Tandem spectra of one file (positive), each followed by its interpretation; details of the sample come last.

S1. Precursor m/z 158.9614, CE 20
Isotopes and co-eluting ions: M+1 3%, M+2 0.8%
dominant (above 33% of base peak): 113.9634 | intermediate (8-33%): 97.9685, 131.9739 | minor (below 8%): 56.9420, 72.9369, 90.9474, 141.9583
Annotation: Reads as inorganic or metal-containing ion. Confidence 0.80. Eluted at 175 s.

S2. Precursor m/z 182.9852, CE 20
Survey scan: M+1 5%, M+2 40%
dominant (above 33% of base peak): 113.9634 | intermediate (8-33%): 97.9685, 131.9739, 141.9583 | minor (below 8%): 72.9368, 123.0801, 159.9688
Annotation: Reads as inorganic or metal-containing ion. Confidence 0.80. Eluted at 168 s.

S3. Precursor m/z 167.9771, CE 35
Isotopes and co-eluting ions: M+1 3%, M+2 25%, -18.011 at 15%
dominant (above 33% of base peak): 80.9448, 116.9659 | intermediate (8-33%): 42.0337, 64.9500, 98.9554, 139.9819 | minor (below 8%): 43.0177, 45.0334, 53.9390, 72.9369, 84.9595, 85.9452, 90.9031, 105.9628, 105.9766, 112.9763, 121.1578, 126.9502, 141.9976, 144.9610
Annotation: Reads as inorganic or metal-containing ion. Confidence 0.80. Eluted at 170 s.

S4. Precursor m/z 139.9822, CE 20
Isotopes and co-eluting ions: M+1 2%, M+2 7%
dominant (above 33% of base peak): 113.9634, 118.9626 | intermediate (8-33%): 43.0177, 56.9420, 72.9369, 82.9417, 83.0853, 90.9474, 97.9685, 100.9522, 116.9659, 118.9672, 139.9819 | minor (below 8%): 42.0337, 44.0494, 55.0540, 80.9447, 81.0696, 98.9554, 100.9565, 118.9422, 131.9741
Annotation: Reads as inorganic or metal-containing ion. Confidence 0.80. Eluted at 167 s.

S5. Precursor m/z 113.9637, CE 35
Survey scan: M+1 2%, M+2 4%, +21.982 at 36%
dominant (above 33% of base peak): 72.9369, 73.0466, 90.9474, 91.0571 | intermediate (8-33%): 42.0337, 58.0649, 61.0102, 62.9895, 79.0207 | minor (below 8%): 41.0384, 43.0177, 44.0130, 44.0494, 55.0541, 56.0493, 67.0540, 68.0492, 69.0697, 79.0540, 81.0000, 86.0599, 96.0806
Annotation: Not annotated. Eluted at 175 s.

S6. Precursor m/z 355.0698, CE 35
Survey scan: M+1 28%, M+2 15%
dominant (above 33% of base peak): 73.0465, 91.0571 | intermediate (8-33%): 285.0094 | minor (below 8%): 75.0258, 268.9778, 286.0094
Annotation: Reads as siloxane background ion. Confidence 0.95. Eluted at 167 s.

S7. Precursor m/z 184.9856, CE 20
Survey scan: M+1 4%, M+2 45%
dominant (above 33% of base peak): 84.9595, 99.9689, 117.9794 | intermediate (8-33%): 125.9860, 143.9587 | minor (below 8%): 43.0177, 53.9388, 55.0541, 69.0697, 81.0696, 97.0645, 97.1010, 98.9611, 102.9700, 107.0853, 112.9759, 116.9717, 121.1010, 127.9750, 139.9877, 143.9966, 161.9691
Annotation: Reads as inorganic or metal-containing ion. Confidence 0.80. Eluted at 172 s.

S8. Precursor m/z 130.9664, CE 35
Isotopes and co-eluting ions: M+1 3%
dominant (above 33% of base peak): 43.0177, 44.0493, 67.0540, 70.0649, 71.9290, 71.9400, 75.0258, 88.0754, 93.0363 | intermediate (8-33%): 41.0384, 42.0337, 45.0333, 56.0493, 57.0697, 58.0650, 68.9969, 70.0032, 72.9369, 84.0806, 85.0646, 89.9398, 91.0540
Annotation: Unknown. Eluted at 173 s.

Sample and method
Organism: Homo sapiens
Mass spectrometer: Thermo Orbitrap Fusion Lumos Tribrid
Sample metadata: treatment: rapamycin (mTOR inhibitor); health: leukemia, short-term responder to CD19 CAR T therapy; method: reversed-phase positive mode; material: CAR-T cells
Title: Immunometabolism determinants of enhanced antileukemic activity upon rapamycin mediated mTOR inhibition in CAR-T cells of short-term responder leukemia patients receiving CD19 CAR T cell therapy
